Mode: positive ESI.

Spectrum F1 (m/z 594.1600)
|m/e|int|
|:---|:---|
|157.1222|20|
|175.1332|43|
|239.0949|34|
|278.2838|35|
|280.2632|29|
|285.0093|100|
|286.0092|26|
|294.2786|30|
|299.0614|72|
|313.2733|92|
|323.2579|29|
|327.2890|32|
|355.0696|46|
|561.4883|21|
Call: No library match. No formula scored well. RT 59.3 min.

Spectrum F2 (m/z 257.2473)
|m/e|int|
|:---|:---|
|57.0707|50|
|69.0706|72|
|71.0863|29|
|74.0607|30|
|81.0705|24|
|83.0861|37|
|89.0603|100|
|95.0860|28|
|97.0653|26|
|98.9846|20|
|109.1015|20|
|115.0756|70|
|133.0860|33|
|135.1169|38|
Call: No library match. No formula scored well. Fragments with one fitting formula: 115.0756 C6H11O2+, 89.0603 C4H9O2+, 83.0861 C6H11+, 71.0863 C5H11+, 69.0706 C5H9+, 57.0707 C4H9+. Possible markers: 89.0603 (polyethylene glycol unit). RT 59.3 min.

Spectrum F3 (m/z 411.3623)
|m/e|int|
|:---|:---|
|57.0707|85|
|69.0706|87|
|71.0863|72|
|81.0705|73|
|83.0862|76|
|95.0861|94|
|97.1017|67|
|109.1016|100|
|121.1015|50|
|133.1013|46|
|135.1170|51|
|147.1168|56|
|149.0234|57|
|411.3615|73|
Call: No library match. No formula scored well. Fragments with one fitting formula: 147.1168 C11H15+, 135.1170 C10H15+, 121.1015 C9H13+, 109.1016 C8H13+, 97.1017 C7H13+, 95.0861 C7H11+, 83.0862 C6H11+, 81.0705 C6H9+, 71.0863 C5H11+, 69.0706 C5H9+, 57.0707 C4H9+. RT 59.1 min.

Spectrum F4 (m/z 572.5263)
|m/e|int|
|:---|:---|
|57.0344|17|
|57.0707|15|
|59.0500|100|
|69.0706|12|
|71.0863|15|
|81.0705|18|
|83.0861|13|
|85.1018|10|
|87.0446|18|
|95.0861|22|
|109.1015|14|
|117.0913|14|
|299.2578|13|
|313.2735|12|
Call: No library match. No formula scored well. Fragments with one fitting formula: 117.0913 C6H13O2+, 109.1015 C8H13+, 95.0861 C7H11+, 87.0446 C4H7O2+, 85.1018 C6H13+, 83.0861 C6H11+, 81.0705 C6H9+, 71.0863 C5H11+, 69.0706 C5H9+, 59.0500 C3H7O+, 57.0707 C4H9+, 57.0344 C3H5O+. RT 59.4 min.

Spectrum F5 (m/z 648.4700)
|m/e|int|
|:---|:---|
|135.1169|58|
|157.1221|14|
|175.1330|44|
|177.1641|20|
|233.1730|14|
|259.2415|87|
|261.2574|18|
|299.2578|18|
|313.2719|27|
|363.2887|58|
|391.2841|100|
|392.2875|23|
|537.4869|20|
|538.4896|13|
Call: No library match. No formula scored well. Fragments with one fitting formula: 135.1169 C10H15+. RT 59.5 min.

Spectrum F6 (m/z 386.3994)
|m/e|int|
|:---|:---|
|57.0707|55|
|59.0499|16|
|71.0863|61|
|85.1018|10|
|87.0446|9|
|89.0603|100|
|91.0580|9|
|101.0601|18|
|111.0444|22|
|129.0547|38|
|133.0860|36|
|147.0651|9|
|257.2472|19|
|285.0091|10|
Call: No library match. No formula scored well. Fragments with one fitting formula: 111.0444 C6H7O2+, 101.0601 C5H9O2+, 89.0603 C4H9O2+, 87.0446 C4H7O2+, 85.1018 C6H13+, 71.0863 C5H11+, 59.0499 C3H7O+, 57.0707 C4H9+. Possible markers: 89.0603 (polyethylene glycol unit). RT 59.4 min.

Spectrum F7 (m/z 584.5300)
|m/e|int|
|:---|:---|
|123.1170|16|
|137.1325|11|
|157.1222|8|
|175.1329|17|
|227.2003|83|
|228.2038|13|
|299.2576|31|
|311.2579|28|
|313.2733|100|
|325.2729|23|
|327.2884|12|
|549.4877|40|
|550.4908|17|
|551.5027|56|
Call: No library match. No formula scored well. Fragments with one fitting formula: 137.1325 C10H17+, 123.1170 C9H15+. RT 59.5 min.

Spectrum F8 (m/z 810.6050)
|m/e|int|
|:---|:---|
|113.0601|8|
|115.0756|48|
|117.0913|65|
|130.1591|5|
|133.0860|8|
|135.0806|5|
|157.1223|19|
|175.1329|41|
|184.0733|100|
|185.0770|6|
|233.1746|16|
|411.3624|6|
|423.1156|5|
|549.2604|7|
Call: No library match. No formula scored well. Fragments with one fitting formula: 130.1591 C8H20N+, 117.0913 C6H13O2+, 115.0756 C6H11O2+, 113.0601 C6H9O2+. RT 59.5 min.

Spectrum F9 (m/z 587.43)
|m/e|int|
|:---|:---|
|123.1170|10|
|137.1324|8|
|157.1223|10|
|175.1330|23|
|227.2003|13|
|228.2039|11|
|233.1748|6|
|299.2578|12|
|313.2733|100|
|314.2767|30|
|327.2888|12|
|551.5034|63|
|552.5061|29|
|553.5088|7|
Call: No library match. No formula scored well. Fragments with one fitting formula: 123.1170 C9H15+. RT 59.1 min.

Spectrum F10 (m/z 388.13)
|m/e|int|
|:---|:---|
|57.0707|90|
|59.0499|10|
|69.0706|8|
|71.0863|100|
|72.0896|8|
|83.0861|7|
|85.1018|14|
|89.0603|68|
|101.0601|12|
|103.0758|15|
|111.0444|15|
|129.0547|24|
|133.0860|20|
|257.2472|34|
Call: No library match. No formula scored well. Fragments with one fitting formula: 111.0444 C6H7O2+, 103.0758 C5H11O2+, 101.0601 C5H9O2+, 89.0603 C4H9O2+, 85.1018 C6H13+, 83.0861 C6H11+, 71.0863 C5H11+, 69.0706 C5H9+, 59.0499 C3H7O+, 57.0707 C4H9+. Possible markers: 89.0603 (polyethylene glycol unit). RT 59.6 min.

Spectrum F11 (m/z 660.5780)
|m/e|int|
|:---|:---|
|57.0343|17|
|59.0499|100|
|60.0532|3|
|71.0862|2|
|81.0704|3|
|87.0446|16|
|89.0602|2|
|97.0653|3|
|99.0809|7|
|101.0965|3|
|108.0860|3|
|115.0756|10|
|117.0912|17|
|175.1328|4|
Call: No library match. No formula scored well. Fragments with one fitting formula: 99.0809 C6H11O+, 87.0446 C4H7O2+, 59.0499 C3H7O+, 57.0343 C3H5O+. RT 59.7 min.

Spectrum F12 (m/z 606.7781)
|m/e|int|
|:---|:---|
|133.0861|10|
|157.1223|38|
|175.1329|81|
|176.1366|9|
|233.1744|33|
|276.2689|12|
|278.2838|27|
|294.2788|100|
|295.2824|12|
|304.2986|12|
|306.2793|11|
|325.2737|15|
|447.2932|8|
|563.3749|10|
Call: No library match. No formula scored well. RT 59.2 min.

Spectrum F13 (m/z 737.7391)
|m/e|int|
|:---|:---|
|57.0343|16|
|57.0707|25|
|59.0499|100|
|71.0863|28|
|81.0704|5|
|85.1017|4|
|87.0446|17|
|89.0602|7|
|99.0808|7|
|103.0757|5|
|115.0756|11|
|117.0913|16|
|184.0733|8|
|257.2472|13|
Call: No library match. No formula scored well. Fragments with one fitting formula: 117.0913 C6H13O2+, 115.0756 C6H11O2+, 99.0808 C6H11O+, 89.0602 C4H9O2+, 87.0446 C4H7O2+, 71.0863 C5H11+, 59.0499 C3H7O+, 57.0707 C4H9+, 57.0343 C3H5O+. RT 59.5 min.

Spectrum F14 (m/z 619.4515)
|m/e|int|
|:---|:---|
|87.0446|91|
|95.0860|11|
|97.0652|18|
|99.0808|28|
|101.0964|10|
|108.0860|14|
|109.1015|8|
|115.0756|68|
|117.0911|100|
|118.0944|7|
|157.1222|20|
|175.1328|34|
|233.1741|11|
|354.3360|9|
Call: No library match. No formula scored well. Fragments with one fitting formula: 115.0756 C6H11O2+, 109.1015 C8H13+, 101.0964 C6H13O+, 99.0808 C6H11O+, 97.0652 C6H9O+, 95.0860 C7H11+, 87.0446 C4H7O2+. RT 59.4 min.

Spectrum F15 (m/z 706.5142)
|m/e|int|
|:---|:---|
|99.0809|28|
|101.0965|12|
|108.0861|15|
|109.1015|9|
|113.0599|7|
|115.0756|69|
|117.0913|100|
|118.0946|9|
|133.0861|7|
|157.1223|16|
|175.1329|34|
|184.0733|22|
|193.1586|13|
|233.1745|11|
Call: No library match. No formula scored well. Fragments with one fitting formula: 117.0913 C6H13O2+, 115.0756 C6H11O2+, 109.1015 C8H13+, 101.0965 C6H13O+, 99.0809 C6H11O+. RT 59.6 min.

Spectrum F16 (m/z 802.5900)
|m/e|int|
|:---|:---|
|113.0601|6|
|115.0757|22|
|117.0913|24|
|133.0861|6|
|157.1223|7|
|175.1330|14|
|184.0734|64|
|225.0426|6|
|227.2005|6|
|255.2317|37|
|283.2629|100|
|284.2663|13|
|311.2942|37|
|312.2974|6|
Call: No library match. No formula scored well. Fragments with one fitting formula: 117.0913 C6H13O2+, 115.0757 C6H11O2+, 113.0601 C6H9O2+. RT 59.6 min.

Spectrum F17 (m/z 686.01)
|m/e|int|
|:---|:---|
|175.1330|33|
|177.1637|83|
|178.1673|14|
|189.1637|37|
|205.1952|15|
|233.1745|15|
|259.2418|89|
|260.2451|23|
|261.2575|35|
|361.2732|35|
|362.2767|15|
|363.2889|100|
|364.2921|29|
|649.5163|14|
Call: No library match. No formula scored well. RT 59.2 min.

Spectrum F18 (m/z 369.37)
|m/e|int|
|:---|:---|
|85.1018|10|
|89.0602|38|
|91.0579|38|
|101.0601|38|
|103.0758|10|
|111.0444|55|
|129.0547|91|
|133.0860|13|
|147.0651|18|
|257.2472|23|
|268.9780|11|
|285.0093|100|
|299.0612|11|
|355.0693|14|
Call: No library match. No formula scored well. Fragments with one fitting formula: 111.0444 C6H7O2+, 103.0758 C5H11O2+, 101.0601 C5H9O2+, 89.0602 C4H9O2+, 85.1018 C6H13+. Possible markers: 89.0602 (polyethylene glycol unit). RT 59.4 min.

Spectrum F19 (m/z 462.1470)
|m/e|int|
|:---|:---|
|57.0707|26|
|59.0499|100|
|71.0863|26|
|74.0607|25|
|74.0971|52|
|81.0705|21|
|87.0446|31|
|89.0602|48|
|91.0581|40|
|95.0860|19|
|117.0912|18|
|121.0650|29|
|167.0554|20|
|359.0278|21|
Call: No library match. No formula scored well. Fragments with one fitting formula: 95.0860 C7H11+, 89.0602 C4H9O2+, 87.0446 C4H7O2+, 81.0705 C6H9+, 74.0971 C4H12N+, 74.0607 C3H8NO+, 71.0863 C5H11+, 59.0499 C3H7O+, 57.0707 C4H9+. Possible markers: 89.0602 (polyethylene glycol unit). RT 59.7 min.

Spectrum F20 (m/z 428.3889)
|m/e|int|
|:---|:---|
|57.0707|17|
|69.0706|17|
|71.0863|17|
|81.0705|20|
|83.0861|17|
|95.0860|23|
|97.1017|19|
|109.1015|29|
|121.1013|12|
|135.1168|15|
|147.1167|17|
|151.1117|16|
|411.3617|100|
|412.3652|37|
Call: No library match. No formula scored well. Fragments with one fitting formula: 135.1168 C10H15+, 121.1013 C9H13+, 109.1015 C8H13+, 97.1017 C7H13+, 95.0860 C7H11+, 83.0861 C6H11+, 81.0705 C6H9+, 71.0863 C5H11+, 69.0706 C5H9+, 57.0707 C4H9+. RT 59.3 min.

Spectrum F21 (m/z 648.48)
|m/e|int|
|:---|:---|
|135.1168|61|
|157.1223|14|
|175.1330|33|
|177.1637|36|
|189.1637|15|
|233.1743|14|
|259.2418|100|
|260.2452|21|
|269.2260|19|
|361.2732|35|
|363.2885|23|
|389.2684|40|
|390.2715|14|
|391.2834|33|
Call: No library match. No formula scored well. Fragments with one fitting formula: 135.1168 C10H15+. RT 59.1 min.

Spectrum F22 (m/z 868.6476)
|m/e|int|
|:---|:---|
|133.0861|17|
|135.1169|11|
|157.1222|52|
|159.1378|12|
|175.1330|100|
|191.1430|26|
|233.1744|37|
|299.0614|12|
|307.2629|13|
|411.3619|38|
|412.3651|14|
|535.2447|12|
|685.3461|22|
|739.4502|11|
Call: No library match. No formula scored well. Fragments with one fitting formula: 135.1169 C10H15+. RT 59.5 min.

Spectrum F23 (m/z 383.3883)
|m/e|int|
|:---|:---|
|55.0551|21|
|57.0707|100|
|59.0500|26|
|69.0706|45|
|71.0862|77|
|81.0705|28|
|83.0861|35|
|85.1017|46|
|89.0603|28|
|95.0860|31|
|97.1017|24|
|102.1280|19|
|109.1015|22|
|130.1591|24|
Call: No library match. No formula scored well. Fragments with one fitting formula: 130.1591 C8H20N+, 109.1015 C8H13+, 102.1280 C6H16N+, 97.1017 C7H13+, 95.0860 C7H11+, 89.0603 C4H9O2+, 85.1017 C6H13+, 83.0861 C6H11+, 81.0705 C6H9+, 71.0862 C5H11+, 69.0706 C5H9+, 59.0500 C3H7O+, 57.0707 C4H9+, 55.0551 C4H7+. Possible markers: 89.0603 (polyethylene glycol unit). RT 59.2 min.

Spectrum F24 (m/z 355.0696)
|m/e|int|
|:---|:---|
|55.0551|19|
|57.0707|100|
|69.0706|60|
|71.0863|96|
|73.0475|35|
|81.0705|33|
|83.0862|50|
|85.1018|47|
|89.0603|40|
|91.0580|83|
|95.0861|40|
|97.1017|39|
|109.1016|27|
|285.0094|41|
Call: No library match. No formula scored well. Fragments with one fitting formula: 109.1016 C8H13+, 97.1017 C7H13+, 95.0861 C7H11+, 89.0603 C4H9O2+, 85.1018 C6H13+, 83.0862 C6H11+, 81.0705 C6H9+, 71.0863 C5H11+, 69.0706 C5H9+, 57.0707 C4H9+, 55.0551 C4H7+. Possible markers: 89.0603 (polyethylene glycol unit). RT 59.3 min.

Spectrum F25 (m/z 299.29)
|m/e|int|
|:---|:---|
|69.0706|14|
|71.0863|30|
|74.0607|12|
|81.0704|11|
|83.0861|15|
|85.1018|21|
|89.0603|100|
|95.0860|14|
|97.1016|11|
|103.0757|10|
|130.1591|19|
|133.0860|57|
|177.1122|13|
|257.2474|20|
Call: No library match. No formula scored well. Fragments with one fitting formula: 97.1016 C7H13+, 95.0860 C7H11+, 89.0603 C4H9O2+, 85.1018 C6H13+, 83.0861 C6H11+, 81.0704 C6H9+, 74.0607 C3H8NO+, 71.0863 C5H11+, 69.0706 C5H9+. Possible markers: 89.0603 (polyethylene glycol unit). RT 59.6 min.

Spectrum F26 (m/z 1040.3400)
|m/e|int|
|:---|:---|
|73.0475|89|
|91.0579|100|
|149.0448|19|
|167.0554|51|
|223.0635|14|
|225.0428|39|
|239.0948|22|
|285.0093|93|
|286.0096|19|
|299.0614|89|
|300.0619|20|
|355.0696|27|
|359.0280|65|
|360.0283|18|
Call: Likely siloxane background ion. (p = 0.95). RT 59.1 min.

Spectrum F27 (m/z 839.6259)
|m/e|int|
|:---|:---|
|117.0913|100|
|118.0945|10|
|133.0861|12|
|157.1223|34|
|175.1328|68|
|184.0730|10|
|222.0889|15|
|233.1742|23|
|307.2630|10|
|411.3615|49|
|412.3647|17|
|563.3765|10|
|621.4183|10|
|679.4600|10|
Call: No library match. No formula scored well. Fragments with one fitting formula: 117.0913 C6H13O2+. RT 59.3 min.

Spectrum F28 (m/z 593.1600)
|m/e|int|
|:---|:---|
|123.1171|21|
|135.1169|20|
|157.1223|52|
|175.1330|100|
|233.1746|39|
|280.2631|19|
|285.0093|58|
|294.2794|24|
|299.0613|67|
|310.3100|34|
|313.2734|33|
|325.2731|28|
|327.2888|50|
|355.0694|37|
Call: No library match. No formula scored well. Fragments with one fitting formula: 135.1169 C10H15+, 123.1171 C9H15+. RT 59.6 min.

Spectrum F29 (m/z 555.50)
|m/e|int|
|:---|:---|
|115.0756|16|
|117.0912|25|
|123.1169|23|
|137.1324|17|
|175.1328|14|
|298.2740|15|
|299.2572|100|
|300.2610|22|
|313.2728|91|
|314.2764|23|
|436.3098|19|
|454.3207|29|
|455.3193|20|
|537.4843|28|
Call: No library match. No formula scored well. Fragments with one fitting formula: 137.1324 C10H17+, 123.1169 C9H15+, 117.0912 C6H13O2+, 115.0756 C6H11O2+. RT 59.3 min.

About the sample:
Organism or sample type: Theonella swinhoei
Instrument: Q Exactive
Preparation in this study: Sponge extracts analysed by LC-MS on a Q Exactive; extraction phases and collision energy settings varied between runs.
Project: Theonella swinhoei (white chemotype)
